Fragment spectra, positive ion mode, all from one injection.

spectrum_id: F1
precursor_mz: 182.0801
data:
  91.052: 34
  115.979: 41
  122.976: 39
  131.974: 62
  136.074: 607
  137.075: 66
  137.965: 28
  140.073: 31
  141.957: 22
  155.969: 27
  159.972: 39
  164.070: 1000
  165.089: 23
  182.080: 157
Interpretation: Likely formula C9H11NO3 ([M+H]+, ion C9H12NO3+). Elutes at 181 s.
Peak assignments: 136.074 C8H10NO+; 164.070 C9H10NO2+; 182.080 C9H12NO3+ precursor
Ranked candidates for C9H11NO3 [M+H]+: Tyrosine, NC(Cc1ccc(O)cc1)C(=O)O: 0.13; other: 0.87

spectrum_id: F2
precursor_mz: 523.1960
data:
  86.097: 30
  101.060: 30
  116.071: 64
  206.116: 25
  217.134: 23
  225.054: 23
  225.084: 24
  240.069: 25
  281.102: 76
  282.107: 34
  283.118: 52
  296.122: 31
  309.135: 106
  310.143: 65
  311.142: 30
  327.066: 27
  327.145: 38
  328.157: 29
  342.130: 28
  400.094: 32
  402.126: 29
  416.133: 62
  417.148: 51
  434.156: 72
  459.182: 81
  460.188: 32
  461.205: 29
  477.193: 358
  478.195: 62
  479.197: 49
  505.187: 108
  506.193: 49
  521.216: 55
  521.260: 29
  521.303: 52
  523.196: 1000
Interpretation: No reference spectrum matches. Candidate ion formulas, none certain: C30H27N4O5+ (score 0.22, explains 91%). Mass differences fit H2O to 505.187, CH2O2 + H2O to 459.182. Low-mass fragments fit 116.071 C5H10NO2+, 101.060 C5H9O2+, 86.097 C5H12N+. Elutes at 179 s.

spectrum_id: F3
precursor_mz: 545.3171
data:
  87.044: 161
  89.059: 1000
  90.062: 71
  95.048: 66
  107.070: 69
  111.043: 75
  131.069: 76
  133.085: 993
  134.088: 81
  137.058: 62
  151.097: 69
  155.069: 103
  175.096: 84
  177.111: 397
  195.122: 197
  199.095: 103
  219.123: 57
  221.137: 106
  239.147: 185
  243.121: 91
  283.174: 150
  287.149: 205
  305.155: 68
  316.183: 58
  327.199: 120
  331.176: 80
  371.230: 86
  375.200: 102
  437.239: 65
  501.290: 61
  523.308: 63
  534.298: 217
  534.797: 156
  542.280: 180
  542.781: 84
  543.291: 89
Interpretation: Likely formula C24H48O13 ([M+H]+, ion C24H49O13+). A better scan would help confirm this. Elutes at 196 s.
Peak assignments: 87.044 C4H7O2+; 89.059 C4H9O2+; 95.048 C6H7O+; 107.070 C4H11O3+; 111.043 C6H7O2+; 131.069 C6H11O3+; 133.085 C6H13O3+; 137.058 C8H9O2+; 151.097 C6H15O4+; 155.069 C8H11O3+; 175.096 C8H15O4+; 177.111 C8H17O4+; 195.122 C8H19O5+; 199.095 C10H15O4+; 219.123 C10H19O5+; 221.137 C10H21O5+; 239.147 C10H23O6+; 243.121 C12H19O5+; 283.174 C12H27O7+; 287.149 C14H23O6+; 327.199 C14H31O8+; 501.290 C22H45O12+
Ranked candidates for C24H48O13 [M+H]+: CC(=O)OCCOCCOCCOCCOCCOCCOCCOCCOCCOCCOCCO (in silico): 0.14; other: 0.86

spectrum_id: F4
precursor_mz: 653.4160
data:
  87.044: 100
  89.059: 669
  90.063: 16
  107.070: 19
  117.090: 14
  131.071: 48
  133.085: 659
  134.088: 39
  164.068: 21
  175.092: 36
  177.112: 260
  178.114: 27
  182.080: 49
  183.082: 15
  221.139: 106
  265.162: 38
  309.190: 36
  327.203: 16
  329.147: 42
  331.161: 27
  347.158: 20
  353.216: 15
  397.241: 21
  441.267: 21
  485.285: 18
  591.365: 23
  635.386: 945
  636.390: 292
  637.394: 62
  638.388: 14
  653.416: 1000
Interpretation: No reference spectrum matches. No formula scored well. Low-mass fragments fit 89.059 C4H9O2+, 87.044 C4H7O2+. Elutes at 181 s.

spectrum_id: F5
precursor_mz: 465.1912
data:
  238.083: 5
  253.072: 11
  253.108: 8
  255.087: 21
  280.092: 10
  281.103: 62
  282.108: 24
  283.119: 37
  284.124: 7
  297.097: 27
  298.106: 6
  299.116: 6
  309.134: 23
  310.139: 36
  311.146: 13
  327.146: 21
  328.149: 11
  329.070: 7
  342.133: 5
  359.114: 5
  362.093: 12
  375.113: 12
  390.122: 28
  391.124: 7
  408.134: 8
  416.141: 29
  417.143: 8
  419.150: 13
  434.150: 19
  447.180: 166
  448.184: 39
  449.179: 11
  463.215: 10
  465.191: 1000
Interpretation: Best ion formula, uncertain: C20H29N6O5S+. Elutes at 180 s.
Peak assignments: 280.092 C12H14N3O5+; 390.122 C17H20N5O4S+; 419.150 C18H23N6O4S+; 434.150 C19H24N5O5S+; 447.180 C20H27N6O4S+; 465.191 C20H29N6O5S+ precursor

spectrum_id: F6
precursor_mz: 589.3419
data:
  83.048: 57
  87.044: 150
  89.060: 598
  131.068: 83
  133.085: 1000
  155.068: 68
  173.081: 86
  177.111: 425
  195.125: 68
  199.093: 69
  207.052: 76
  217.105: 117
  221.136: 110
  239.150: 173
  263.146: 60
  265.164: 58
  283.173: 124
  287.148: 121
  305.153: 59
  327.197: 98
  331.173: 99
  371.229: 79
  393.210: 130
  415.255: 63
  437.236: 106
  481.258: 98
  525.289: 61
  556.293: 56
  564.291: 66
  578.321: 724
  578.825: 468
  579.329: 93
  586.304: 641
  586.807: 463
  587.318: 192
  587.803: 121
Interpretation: The ion is C26H53O14+. A better scan would help confirm this. Elutes at 197 s.

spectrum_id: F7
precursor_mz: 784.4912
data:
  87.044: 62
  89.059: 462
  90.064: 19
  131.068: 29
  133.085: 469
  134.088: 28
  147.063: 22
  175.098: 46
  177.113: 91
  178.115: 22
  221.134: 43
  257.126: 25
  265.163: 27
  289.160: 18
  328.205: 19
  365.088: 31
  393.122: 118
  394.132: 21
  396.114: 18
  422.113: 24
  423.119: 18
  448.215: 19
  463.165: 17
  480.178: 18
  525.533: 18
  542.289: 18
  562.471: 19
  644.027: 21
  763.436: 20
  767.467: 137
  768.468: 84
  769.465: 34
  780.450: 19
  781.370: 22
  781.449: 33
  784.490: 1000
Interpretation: [M+NH4]+ of C34H70O18, probably HO-PEG17-OH, OCCOCCOCCOCCOCCOCCOCCOCCOCCOCCOCCOCCOCCOCCOCCOCCOCCO. Elutes at 193 s.
Peak assignments: 87.044 C4H7O2+; 89.059 C4H9O2+ from *CCOCCO; 133.085 C6H13O3+ from *CCOCCOCCO; 177.113 C8H17O4+ from *CCOCCOCCOCCO; 265.163 C12H25O6+ from *CCOCCOCCOCCOCCOCCO; 328.205 C24H26N+; 393.122 C12H25O14+; 394.132 C15H24NO11+; 784.490 C34H74NO18+ precursor
Ranked candidates for C34H70O18 [M+NH4]+: HO-PEG17-OH, OCCOCCOCCOCCOCCOCCOCCOCCOCCOCCOCCOCCOCCOCCOCCOCCOCCO: 0.78; other: 0.22

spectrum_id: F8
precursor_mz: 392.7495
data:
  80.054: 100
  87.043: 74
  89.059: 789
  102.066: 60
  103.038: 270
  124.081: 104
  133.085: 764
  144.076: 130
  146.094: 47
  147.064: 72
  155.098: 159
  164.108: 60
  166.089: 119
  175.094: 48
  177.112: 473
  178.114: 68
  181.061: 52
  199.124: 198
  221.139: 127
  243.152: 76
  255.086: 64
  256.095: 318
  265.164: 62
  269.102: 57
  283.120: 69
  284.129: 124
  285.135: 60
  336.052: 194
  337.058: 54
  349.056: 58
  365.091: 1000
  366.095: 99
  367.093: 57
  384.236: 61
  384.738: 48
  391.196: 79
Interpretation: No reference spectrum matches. No formula scored well. Low-mass fragments fit 103.038 C4H7O3+, 89.059 C4H9O2+, 87.043 C4H7O2+. Elutes at 193 s.

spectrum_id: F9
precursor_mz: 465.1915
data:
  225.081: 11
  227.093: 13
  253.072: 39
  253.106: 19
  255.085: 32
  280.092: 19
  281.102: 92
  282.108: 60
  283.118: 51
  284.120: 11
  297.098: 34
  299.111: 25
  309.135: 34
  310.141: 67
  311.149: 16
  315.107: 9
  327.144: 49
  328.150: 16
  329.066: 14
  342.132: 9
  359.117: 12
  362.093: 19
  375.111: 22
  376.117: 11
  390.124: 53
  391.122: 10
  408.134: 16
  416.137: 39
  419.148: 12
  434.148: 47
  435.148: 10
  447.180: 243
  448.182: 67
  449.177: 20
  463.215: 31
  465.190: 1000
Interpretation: Best ion formula, uncertain: C20H29N6O5S+. Elutes at 179 s.
Peak assignments: 282.108 C12H16N3O5+; 329.066 C10H13N6O5S+; 359.117 C17H19N4O3S+; 375.111 C17H19N4O4S+; 416.137 C19H22N5O4S+; 419.148 C18H23N6O4S+; 434.148 C19H24N5O5S+; 447.180 C20H27N6O4S+; 465.190 C20H29N6O5S+ precursor

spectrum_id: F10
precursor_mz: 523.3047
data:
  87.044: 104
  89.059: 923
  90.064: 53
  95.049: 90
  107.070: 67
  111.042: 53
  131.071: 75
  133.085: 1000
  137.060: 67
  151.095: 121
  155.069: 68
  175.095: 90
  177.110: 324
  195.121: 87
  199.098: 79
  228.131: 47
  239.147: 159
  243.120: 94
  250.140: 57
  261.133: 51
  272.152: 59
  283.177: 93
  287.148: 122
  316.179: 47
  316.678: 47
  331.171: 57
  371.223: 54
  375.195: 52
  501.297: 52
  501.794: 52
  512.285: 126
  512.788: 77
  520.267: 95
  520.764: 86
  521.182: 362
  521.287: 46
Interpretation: Best ion formula, uncertain: C32H43O6+. A better scan would help confirm this. Elutes at 194 s.
Peak assignments: 87.044 C4H7O2+; 95.049 C6H7O+; 107.070 C4H11O3+; 111.042 C6H7O2+; 137.060 C8H9O2+; 151.095 C6H15O4+; 155.069 C8H11O3+; 175.095 C8H15O4+; 195.121 C8H19O5+; 239.147 C10H23O6+; 243.120 C12H19O5+; 261.133 C12H21O6+; 287.148 C14H23O6+; 375.195 C25H27O3+

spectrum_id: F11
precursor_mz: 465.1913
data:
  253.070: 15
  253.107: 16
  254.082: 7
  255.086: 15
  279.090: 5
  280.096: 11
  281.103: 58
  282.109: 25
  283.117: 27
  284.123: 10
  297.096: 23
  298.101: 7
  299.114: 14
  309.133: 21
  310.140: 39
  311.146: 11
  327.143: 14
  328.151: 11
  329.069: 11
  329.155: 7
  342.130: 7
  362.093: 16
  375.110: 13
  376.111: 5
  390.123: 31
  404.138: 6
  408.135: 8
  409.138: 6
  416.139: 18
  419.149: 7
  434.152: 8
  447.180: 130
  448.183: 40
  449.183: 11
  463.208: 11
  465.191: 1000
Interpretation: Best ion formula, uncertain: C20H29N6O5S+. Elutes at 178 s.
Peak assignments: 254.082 C12H16NO3S+; 279.090 C12H15N4O2S+; 375.110 C17H19N4O4S+; 390.123 C17H20N5O4S+; 404.138 C18H22N5O4S+; 416.139 C19H22N5O4S+; 419.149 C18H23N6O4S+; 447.180 C20H27N6O4S+; 465.191 C20H29N6O5S+ precursor

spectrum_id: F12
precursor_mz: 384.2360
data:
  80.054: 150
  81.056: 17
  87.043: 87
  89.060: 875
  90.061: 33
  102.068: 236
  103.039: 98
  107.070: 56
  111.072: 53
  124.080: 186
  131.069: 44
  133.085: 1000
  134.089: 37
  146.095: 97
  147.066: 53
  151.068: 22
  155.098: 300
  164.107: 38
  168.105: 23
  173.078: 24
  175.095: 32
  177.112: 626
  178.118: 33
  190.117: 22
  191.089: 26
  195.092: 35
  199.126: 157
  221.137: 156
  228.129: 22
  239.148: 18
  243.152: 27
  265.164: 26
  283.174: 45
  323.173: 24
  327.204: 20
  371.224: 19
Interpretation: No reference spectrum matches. Candidate ion formulas, none certain: C20H34NO6+ (score 0.52, explains 70%). Under C20H34NO6+: fragments: 221.137 C10H21O5+, 177.112 C8H17O4+, 147.066 C6H11O4+, 133.085 C6H13O3+, 131.069 C6H11O3+, 107.070 C4H11O3+, 103.039 C4H7O3+, 89.060 C4H9O2+, 87.043 C4H7O2+. Elutes at 193 s.

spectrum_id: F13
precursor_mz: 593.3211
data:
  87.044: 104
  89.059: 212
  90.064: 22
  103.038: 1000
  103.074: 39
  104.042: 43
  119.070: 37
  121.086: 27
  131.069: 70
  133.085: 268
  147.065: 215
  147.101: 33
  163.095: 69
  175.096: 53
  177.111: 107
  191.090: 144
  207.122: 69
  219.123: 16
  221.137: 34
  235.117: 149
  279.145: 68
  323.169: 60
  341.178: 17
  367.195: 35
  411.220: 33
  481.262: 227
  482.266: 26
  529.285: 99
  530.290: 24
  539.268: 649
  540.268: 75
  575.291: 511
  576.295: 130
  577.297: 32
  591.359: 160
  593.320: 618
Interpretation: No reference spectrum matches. Candidate ion formulas, none certain: C31H49N2O7S+ (score 0.10, explains 92%). Low-mass fragments fit 103.038 C4H7O3+, 89.059 C4H9O2+, 87.044 C4H7O2+. Elutes at 177 s.

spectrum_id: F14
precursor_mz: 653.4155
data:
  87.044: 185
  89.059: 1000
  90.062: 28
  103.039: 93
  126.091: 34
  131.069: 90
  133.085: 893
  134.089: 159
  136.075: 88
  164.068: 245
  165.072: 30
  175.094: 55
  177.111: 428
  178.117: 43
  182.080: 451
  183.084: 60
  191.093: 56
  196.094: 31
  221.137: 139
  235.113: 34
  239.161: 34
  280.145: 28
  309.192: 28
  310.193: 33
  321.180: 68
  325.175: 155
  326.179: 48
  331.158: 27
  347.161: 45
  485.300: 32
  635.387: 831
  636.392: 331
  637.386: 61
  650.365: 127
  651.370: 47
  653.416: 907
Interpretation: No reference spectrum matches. Candidate ion formulas, none certain: C31H61N2O12+ (score 0.10, explains 89%). Low-mass fragments fit 103.039 C4H7O3+, 89.059 C4H9O2+, 87.044 C4H7O2+. Elutes at 183 s.

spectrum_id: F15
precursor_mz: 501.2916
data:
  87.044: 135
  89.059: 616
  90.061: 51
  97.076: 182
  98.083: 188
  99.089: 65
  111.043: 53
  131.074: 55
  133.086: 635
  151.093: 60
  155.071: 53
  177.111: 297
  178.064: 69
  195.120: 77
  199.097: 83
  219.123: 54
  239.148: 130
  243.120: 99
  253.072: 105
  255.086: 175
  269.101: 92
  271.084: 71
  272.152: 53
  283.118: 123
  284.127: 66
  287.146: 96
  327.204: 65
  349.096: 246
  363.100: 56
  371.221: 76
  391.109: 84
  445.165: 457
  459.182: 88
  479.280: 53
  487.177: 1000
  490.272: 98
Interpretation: Best ion formula, uncertain: C22H45O12+. A better scan would help confirm this. Elutes at 192 s.

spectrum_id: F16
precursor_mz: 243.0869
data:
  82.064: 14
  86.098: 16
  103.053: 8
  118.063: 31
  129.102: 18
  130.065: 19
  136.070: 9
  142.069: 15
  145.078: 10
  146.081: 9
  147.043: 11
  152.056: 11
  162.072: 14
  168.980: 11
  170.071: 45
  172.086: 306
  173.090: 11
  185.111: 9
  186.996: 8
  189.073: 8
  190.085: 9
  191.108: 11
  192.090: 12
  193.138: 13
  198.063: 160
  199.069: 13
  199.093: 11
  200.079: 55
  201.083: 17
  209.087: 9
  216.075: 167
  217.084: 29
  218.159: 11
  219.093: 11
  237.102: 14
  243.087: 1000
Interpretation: [M+H]+ of C12H10N4O2, probably lumichrome, Cc1cc2nc3[nH]c(=O)[nH]c(=O)c3nc2cc1C. Likely class: Pteridines and derivatives. A better scan would help confirm this. Elutes at 187 s.
Peak assignments: 130.065 C9H8N+; 170.071 C10H8N3+; 172.086 C10H10N3+; 200.079 C11H10N3O+; 216.075 C11H10N3O2+; 243.087 C12H11N4O2+ precursor
Ranked candidates for C12H10N4O2 [M+H]+: lumichrome, Cc1cc2nc3[nH]c(=O)[nH]c(=O)c3nc2cc1C: 0.83; other: 0.17

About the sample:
Sample origin: Homo sapiens
Mass spectrometer: maXis impact HD
Extract: 90% ethanol-water
Method: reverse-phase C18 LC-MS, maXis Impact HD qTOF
Material: stool (fecal swab)
Dataset: American Gut Phase 1 - Metabolomics
